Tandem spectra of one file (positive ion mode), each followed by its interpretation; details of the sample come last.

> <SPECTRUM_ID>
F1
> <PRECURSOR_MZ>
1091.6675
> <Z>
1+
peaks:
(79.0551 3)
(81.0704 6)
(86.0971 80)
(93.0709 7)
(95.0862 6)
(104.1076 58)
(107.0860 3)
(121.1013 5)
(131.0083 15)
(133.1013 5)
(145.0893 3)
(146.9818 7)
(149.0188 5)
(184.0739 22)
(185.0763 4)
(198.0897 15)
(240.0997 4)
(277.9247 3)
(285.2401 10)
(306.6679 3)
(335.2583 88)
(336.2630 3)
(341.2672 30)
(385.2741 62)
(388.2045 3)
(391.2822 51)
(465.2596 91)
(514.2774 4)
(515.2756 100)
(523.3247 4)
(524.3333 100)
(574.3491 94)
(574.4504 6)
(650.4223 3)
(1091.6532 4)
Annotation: Low-mass fragments fit 104.1076 C5H14NO+, 95.0862 C7H11+, 93.0709 C7H9+, 86.0971 C5H12N+, 81.0704 C6H9+. Commonly read as 104.1076 (choline), though other structures fit. Retention time: 130 s.

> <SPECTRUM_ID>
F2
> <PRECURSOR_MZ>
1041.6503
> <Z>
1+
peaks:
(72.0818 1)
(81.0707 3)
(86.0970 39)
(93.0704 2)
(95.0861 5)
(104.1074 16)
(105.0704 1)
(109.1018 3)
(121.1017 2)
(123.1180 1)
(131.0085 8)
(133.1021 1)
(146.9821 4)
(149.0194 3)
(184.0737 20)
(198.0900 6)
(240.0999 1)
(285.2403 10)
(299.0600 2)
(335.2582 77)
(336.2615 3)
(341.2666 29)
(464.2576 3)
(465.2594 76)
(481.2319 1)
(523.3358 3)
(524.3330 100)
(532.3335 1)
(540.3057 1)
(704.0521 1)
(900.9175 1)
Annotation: Low-mass fragments fit 104.1074 C5H14NO+, 86.0970 C5H12N+. Commonly read as 104.1074 (choline), though other structures fit. Retention time: 117 s.

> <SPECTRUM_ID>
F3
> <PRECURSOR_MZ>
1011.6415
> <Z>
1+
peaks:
(86.0970 4) C5H12N+
(104.1074 3)
(125.0002 1)
(184.0736 100) C5H15NO4P+
(476.3122 1)
(494.3241 4)
(500.3148 1)
(518.3239 5)
Annotation: Tentatively the lipid LPC 17:2 (C25H48NO7P, [2M+H]+). This ion alone may not settle the call. (p = 0.76). Retention time: 128 s.

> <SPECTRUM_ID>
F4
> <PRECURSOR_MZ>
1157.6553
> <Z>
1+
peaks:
(81.0705 1)
(86.0971 26) C5H12N+
(91.0548 2)
(93.0705 2)
(95.0865 2)
(104.1075 10) C5H14NO+
(107.0864 1)
(119.0860 1)
(131.0856 1)
(133.1021 2)
(146.9820 71) C2H5NaO4P+
(184.0744 2)
(198.0901 2)
(274.8239 1)
(301.6874 2)
(385.2744 18)
(407.2561 34)
(531.2489 100)
(532.2497 2)
(590.3225 48)
(704.6160 2)
(1013.7983 1)
Annotation: Composition C60H100N2NaO14P2+; not identified further. Likely class: Glycerophospholipids. (p = 0.93). Retention time: 135 s.

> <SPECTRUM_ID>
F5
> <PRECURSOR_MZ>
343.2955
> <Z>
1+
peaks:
(240.2324 100) C15H30NO+ loss of C4H9NO2
Annotation: Composition C19H39N2O3+; not identified further. A better scan would help confirm this. (p = 0.98). Retention time: 105 s.

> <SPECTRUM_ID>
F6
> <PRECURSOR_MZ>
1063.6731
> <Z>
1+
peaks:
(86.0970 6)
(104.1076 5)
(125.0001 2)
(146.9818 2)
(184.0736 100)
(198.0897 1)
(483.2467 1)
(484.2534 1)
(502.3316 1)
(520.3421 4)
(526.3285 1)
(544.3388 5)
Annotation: Low-mass fragments fit 104.1076 C5H14NO+, 86.0970 C5H12N+. Retention time: 150 s.

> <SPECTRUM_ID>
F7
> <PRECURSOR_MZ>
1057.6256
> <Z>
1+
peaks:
(73.0476 12)
(81.0708 2)
(86.0971 31) C5H12N+
(91.0580 5)
(95.0859 2)
(104.1075 17) C5H14NO+
(124.9995 2)
(146.9820 100) C2H5NaO4P+
(149.0453 6)
(167.0561 6) C5H11O6+
(184.0736 58)
(198.0895 3)
(221.0844 3)
(225.0428 7)
(226.0454 2)
(239.0956 8)
(240.0972 4)
(241.0937 3)
(285.0102 4)
(286.0084 2)
(299.0620 10)
(300.0629 6)
(301.0605 4)
(335.2585 38)
(344.9769 2)
(355.0713 6)
(356.0725 6)
(357.0688 3)
(357.2400 12)
(359.0280 5)
(360.0281 4)
(361.0253 4)
(481.2335 96)
(516.3107 3)
(540.3072 75)
(542.3198 2)
Annotation: Tentatively the lipid LPC 18:3 (C26H48NO7P, [2M+Na]+). This ion alone may not settle the call. (p = 0.56). Retention time: 120 s.

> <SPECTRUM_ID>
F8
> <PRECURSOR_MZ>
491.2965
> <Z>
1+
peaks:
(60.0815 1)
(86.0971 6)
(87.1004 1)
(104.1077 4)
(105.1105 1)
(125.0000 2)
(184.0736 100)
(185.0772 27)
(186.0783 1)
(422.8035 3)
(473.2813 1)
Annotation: Probably LPC 16:3, C24H44NO7P, as [M+H]+. The selected precursor is its M+1 isotope peak. (p = 0.88). Retention time: 94 s.

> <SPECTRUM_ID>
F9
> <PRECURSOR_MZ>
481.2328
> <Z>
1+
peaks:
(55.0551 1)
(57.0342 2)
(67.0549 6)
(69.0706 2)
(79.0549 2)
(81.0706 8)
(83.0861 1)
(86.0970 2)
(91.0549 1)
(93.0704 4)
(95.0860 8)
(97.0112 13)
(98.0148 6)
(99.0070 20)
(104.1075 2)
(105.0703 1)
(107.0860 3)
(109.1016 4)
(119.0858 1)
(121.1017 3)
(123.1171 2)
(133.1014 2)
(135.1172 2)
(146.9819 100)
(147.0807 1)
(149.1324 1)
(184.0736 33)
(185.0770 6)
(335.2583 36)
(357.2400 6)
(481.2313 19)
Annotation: Low-mass fragments fit 95.0860 C7H11+, 81.0706 C6H9+, 67.0549 C5H7+. Retention time: 124 s.

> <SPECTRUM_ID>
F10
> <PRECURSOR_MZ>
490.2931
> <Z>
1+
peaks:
(60.0814 2)
(86.0969 6) C5H12N+
(104.1074 5) C5H14NO+
(125.0000 2)
(184.0735 100)
(490.2975 1) C22H46NNaO7P+ (precursor)
Annotation: Composition C22H46NNaO7P+; not identified further. Likely class: Glycerophospholipids. (p = 0.98). Retention time: 101 s.

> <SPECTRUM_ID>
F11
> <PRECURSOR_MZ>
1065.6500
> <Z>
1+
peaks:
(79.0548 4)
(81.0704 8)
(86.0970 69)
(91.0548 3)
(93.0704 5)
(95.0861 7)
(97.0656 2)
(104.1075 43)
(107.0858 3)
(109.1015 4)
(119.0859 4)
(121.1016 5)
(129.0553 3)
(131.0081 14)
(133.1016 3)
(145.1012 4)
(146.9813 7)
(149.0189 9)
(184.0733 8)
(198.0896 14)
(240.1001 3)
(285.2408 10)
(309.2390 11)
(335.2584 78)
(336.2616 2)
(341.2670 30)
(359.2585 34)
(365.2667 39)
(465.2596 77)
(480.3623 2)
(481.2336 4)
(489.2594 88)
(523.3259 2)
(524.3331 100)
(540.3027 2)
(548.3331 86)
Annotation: Low-mass fragments fit 104.1075 C5H14NO+, 95.0861 C7H11+, 93.0704 C7H9+, 86.0970 C5H12N+, 81.0704 C6H9+. Commonly read as 104.1075 (choline), though other structures fit. Retention time: 118 s.

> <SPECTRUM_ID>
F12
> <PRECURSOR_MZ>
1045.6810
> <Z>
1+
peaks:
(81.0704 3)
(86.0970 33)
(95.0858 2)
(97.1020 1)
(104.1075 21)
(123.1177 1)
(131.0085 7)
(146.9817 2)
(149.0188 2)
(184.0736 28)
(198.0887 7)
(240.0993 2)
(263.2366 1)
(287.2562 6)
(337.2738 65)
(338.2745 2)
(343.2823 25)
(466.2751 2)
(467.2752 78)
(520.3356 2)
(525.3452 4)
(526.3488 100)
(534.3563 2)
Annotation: Low-mass fragments fit 104.1075 C5H14NO+, 86.0970 C5H12N+. Commonly read as 104.1075 (choline), though other structures fit. Retention time: 151 s.

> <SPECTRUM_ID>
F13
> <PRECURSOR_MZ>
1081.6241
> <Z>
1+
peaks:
(79.0550 1)
(81.0705 3)
(86.0971 32) C5H12N+
(91.0552 1)
(93.0704 2)
(95.0861 3)
(104.1076 12) C5H14NO+
(107.0860 1)
(109.1019 1)
(119.0860 2)
(121.1011 1)
(131.0863 1)
(146.9819 100) C2H5NaO4P+
(149.1333 1)
(161.1326 1)
(184.0743 3)
(198.0898 3)
(201.1642 1)
(240.0984 1)
(335.2585 20)
(357.2413 7)
(359.2575 7) C21H36NaO3+
(381.2404 19)
(481.2332 47)
(482.2318 1)
(505.2331 58)
(506.2353 2)
(540.3064 38)
(540.3996 2)
(541.2961 1)
(564.3075 37)
(565.3044 1)
Annotation: Tentatively the lipid LPC 19:4 (C27H48NO7P, [2M+Na]+). This ion alone may not settle the call. (p = 0.76). Retention time: 115 s.

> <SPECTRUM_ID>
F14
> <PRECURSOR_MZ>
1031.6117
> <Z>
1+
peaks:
(86.0970 5) C5H12N+
(104.1076 3)
(125.0002 2)
(184.0736 100) C5H15NO4P+
(216.9044 2)
(498.2958 1)
(516.3093 8) C26H47NO7P+
Annotation: Probably LPC 18:4, C26H46NO7P, as [2M+H]+. This ion alone may not settle the call. (p = 0.84). Retention time: 102 s.

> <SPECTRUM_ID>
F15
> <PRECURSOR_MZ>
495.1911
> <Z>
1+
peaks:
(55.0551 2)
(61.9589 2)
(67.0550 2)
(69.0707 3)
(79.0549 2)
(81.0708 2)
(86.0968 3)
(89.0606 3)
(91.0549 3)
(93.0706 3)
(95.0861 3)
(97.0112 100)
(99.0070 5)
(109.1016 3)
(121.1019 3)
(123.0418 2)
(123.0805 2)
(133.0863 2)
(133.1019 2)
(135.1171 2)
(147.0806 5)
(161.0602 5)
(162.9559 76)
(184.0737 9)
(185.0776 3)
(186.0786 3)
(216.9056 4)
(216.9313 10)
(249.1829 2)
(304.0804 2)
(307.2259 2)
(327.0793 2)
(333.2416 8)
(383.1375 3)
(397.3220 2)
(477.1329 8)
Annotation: Ion formula probably C23H37KO7P+. This ion alone may not settle the call. Retention time: 104 s.

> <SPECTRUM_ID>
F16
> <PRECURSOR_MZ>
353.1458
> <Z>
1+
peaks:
(91.0548 4)
(185.0520 1) C12H10P+ loss of C13H12
(262.0908 4) C18H15P+•
(265.1415 1)
(353.1458 100) C25H22P+ (precursor)
Annotation: Likely Benzyltriphenylphosphonium, c1ccc(C[P+](c2ccccc2)(c2ccccc2)c2ccccc2)cc1 (C25H22P, [M]+). Likely class: Benzene and substituted derivatives. (p = 0.85). Retention time: 70 s.
Candidates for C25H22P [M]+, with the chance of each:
  Benzyltriphenylphosphonium, c1ccc(C[P+](c2ccccc2)(c2ccccc2)c2ccccc2)cc1 85%
  something else 15%

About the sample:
Organism or sample type: Danio rerio
Acquired on: Thermo Q Exactive HF-X Orbitrap
Method: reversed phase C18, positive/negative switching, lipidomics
Genotype: tango2 mutant
Material: muscle
Time: 4 weeks
Sample: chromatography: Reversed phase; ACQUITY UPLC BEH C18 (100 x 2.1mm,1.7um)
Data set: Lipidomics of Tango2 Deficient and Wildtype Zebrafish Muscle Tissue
